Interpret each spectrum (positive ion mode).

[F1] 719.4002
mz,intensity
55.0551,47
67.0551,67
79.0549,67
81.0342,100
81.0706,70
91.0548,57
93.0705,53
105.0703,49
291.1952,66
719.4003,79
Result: Fragments with one fitting formula: 105.0703 C8H9+, 93.0705 C7H9+, 91.0548 C7H7+. Commonly read as 91.0548 (benzyl or tropylium), though other structures fit. No formula scored well. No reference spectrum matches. CE 27.5.

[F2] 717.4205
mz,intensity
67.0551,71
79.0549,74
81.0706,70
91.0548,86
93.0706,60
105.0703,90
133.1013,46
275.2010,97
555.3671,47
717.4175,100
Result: Neutral losses: C6H10O5 to 555.3671. Fragments with one fitting formula: 133.1013 C10H13+, 105.0703 C8H9+, 91.0548 C7H7+. Commonly read as 91.0548 (benzyl or tropylium), though other structures fit. No formula scored well. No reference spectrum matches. CE 27.5.

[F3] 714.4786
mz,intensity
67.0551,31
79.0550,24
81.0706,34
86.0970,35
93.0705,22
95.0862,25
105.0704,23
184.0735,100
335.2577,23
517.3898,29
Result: Fragments with one fitting formula: 105.0704 C8H9+, 95.0862 C7H11+, 93.0705 C7H9+, 86.0970 C5H12N+. No formula scored well. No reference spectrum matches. CE 27.5.

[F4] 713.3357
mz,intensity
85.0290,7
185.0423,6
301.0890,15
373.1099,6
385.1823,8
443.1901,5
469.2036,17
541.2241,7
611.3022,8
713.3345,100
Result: Fragments with one fitting formula: 85.0290 C4H5O2+. No formula scored well. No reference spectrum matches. CE 27.5.

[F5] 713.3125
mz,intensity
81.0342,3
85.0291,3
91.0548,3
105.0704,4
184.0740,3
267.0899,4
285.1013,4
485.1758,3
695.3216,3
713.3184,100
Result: Fragments with one fitting formula: 105.0704 C8H9+, 91.0548 C7H7+. Commonly read as 91.0548 (benzyl or tropylium), though other structures fit. No formula scored well. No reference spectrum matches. CE 27.5.

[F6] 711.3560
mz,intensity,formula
61.0293,5,C2H5O2+
67.0551,5,C5H7+
81.0706,7,C6H9+
85.0292,5,C4H5O2+
91.0548,3,C7H7+
93.0704,4,C7H9+
97.0290,5,C5H5O2+
467.1890,5,C21H32NaO10+
485.2358,7,C22H38NaO10+
711.3563,100,precursor
Result: Likely formula C34H56O14 ([M+Na]+, ion C34H56NaO14+). CE 27.5.

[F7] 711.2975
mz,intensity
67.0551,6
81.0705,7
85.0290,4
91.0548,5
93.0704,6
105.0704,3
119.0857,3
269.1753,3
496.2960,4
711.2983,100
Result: Fragments with one fitting formula: 119.0857 C9H11+, 105.0704 C8H9+, 93.0704 C7H9+, 91.0548 C7H7+, 85.0290 C4H5O2+. Commonly read as 91.0548 (benzyl or tropylium), though other structures fit. No formula scored well. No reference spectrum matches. CE 27.5.

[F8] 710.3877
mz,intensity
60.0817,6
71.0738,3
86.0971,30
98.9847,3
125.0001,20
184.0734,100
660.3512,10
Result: Formula candidates: C33H61NO13P+ (score 0.49, explains 70%); C38H57NNaO10+ (score 0.11, explains 66%). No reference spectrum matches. CE 27.5.

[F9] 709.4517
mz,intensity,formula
67.0551,76,C5H7+
79.0550,45,C6H7+
81.0706,100,C6H9+
91.0549,32,C7H7+
93.0705,47,C7H9+
95.0861,35,C7H11+
105.0703,48,C8H9+
243.1594,28,C13H23O4+
335.2581,65,C21H35O3+
503.3738,56,C31H51O5+
Result: Tentative composition C39H65O11+. CE 27.5.

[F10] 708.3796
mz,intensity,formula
67.0551,46,C5H7+
79.0550,48,C6H7+
81.0342,95,C5H5O+
81.0706,44,C6H9+
91.0548,52,C7H7+
193.1225,73,C12H17O2+
211.1329,100,C12H19O3+
285.1695,67,C15H25O5+
301.1648,65,C15H25O6+
511.2905,64,C27H43O9+ (loss of C6H15NO6)
Result: Likely formula C33H54O15 ([M+NH4]+, ion C33H58NO15+). CE 27.5.

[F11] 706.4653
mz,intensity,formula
60.0816,6,C3H10N+
71.0737,4,
86.0971,33,C5H12N+
98.9847,3,
125.0001,21,C2H6O4P+
184.0734,100,C5H15NO4P+
706.4681,6,precursor
Result: Ion formula C36H69NO10P+; adduct and structure open. Class: Glycerophospholipids. CE 27.5.

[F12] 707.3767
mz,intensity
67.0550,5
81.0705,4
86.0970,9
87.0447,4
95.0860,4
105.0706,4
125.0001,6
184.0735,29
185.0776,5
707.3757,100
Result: Fragments with one fitting formula: 95.0860 C7H11+, 86.0970 C5H12N+. No formula scored well. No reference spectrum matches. CE 27.5.

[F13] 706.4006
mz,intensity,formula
81.0342,91,C5H5O+
81.0706,22,C6H9+
83.0862,23,C6H11+
91.0548,31,C7H7+
95.0497,29,C6H7O+
105.0703,22,C8H9+
193.1226,32,C12H17O2+
267.1592,100,C15H23O4+
459.2743,67,
477.2853,43,
Result: Likely formula C34H56O14 ([M+NH4]+, ion C34H60NO14+). CE 27.5.

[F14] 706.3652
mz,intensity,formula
55.0552,31,C4H7+
67.0551,43,C5H7+
79.0550,45,C6H7+
81.0343,37,C5H5O+
81.0706,43,C6H9+
91.0548,32,C7H7+
93.0705,41,C7H9+
283.1543,100,C15H23O5+
301.1646,73,C15H25O6+
509.2735,87,
Result: Tentatively the lipid MGDG 24:5;O5 (C33H52O15, [M+NH4]+). CE 27.5.

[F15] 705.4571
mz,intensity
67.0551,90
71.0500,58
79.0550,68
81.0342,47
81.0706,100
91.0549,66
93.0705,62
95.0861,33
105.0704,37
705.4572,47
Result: Fragments with one fitting formula: 105.0704 C8H9+, 95.0861 C7H11+. No formula scored well. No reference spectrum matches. CE 27.5.

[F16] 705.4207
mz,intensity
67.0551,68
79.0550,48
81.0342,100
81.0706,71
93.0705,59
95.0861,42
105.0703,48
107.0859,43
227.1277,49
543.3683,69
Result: Neutral losses: C6H10O5 to 543.3683. Fragments with one fitting formula: 107.0859 C8H11+, 105.0703 C8H9+, 95.0861 C7H11+, 93.0705 C7H9+. No formula scored well. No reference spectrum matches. CE 27.5.

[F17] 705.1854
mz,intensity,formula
112.8963,1,
212.8521,8,
214.8506,1,
424.9812,1,
543.1322,34,C21H28NaO15+ (loss of C6H10O5)
705.1853,100,precursor
Result: Tentative composition C27H38NaO20+. CE 27.5.

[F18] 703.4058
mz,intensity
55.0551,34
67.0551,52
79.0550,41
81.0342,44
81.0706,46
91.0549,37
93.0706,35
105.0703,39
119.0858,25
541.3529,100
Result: Neutral losses: C6H10O5 to 541.3529. Fragments with one fitting formula: 119.0858 C9H11+, 105.0703 C8H9+, 91.0549 C7H7+. Commonly read as 91.0549 (benzyl or tropylium), though other structures fit. No formula scored well. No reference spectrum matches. CE 27.5.

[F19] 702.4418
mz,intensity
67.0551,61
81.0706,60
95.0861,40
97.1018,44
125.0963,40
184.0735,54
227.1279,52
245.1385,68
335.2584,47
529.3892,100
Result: Fragments with one fitting formula: 125.0963 C8H13O+, 97.1018 C7H13+, 95.0861 C7H11+. No formula scored well. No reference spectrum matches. CE 27.5.

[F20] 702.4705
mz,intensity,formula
60.0816,6,C3H10N+
71.0738,4,
86.0971,30,C5H12N+
98.9847,3,
125.0001,21,C2H6O4P+
184.0734,100,C5H15NO4P+
702.4721,6,precursor
Result: Tentative composition C37H69NO9P+. CE 27.5.

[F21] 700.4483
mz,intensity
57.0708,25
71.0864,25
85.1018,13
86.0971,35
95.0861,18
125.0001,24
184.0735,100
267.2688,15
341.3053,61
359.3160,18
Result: Fragments with one fitting formula: 95.0861 C7H11+, 85.1018 C6H13+. No formula scored well. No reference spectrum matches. CE 27.5.

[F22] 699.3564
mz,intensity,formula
67.0551,4,C5H7+
81.0343,3,C5H5O+
85.0292,5,C4H5O2+
93.0705,3,C7H9+
97.0291,4,C5H5O2+
107.0860,3,C8H11+
135.1167,3,C10H15+
439.1931,9,
501.2321,6,C22H38NaO11+ (loss of C11H18O3)
699.3562,100,precursor
Result: Tentative composition C33H56NaO14+. CE 27.5.

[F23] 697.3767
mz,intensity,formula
61.0293,5,C2H5O2+
67.0552,7,C5H7+
81.0706,9,C6H9+
85.0290,5,C4H5O2+
453.2104,11,C21H34NaO9+
485.2414,6,
567.3156,6,C28H48NaO10+ (loss of C6H10O3)
625.3189,22,C30H50NaO12+ (loss of C4H8O)
651.3353,5,C32H52NaO12+ (loss of C2H6O)
697.3767,100,precursor
Result: Tentative composition C34H58NaO13+. CE 27.5.

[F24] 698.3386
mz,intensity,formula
71.0500,18,C4H7O+
127.1120,100,C8H15O+
137.0598,41,C8H9O2+
145.1225,8,C8H17O2+
161.0598,20,C10H9O2+
177.0546,12,C10H9O3+
179.0704,27,C10H11O3+
191.0704,7,C11H11O3+
203.0705,30,C12H11O3+
257.0810,8,C15H13O4+
Result: Tentative composition C34H52NO14+. CE 27.5.

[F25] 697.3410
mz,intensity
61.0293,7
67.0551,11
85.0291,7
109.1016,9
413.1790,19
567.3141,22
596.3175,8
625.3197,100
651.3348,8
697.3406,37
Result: Fragments with one fitting formula: 109.1016 C8H13+. Formula candidates: C33H54NaO14+ (score 0.33, explains 71%). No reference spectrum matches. CE 27.5.

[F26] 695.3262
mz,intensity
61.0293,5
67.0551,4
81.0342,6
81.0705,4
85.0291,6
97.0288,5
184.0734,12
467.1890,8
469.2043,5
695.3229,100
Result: Fragments with one fitting formula: 97.0288 C5H5O2+. No formula scored well. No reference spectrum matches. CE 27.5.

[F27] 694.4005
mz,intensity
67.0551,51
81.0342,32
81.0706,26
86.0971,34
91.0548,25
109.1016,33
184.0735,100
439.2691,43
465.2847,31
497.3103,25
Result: Fragments with one fitting formula: 109.1016 C8H13+, 91.0548 C7H7+. Commonly read as 91.0548 (benzyl or tropylium), though other structures fit. No formula scored well. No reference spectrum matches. CE 27.5.

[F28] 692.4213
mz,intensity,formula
67.0551,70,C5H7+
79.0550,29,C6H7+
81.0706,98,C6H9+
91.0549,27,C7H7+
93.0705,38,C7H9+
107.0860,28,C8H11+
269.1748,29,C15H25O4+
437.2902,71,C25H41O6+
463.3058,26,
495.3327,100,C28H47O7+ (loss of C6H15NO6)
Result: Tentative composition C34H62NO13+. CE 27.5.

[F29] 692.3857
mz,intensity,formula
81.0342,100,C5H5O+
81.0707,39,C6H9+
85.0291,40,C4H5O2+
91.0549,51,C7H7+
193.1226,71,C12H17O2+
211.1330,95,C12H19O3+
267.1594,51,C15H23O4+
285.1696,90,C15H25O5+
477.2851,48,
495.2955,83,C27H43O8+ (loss of C6H15NO6)
Result: Tentatively the lipid MGDG 24:4;O4 (C33H54O14, [M+NH4]+). CE 27.5.

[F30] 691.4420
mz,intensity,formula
67.0551,77,C5H7+
79.0550,52,C6H7+
81.0341,42,C5H5O+
81.0706,100,C6H9+
91.0548,48,C7H7+
93.0705,65,C7H9+
95.0861,47,C7H11+
105.0704,58,C8H9+
107.0861,31,C8H11+
269.1754,34,C15H25O4+
Result: Tentative composition C39H63O10+. CE 27.5.

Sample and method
Source given for the study: Punica granatum
Instrument: Q Exactive
Dataset: Reference metabolome of Punica granatum, several tissues, redundant spectra removed
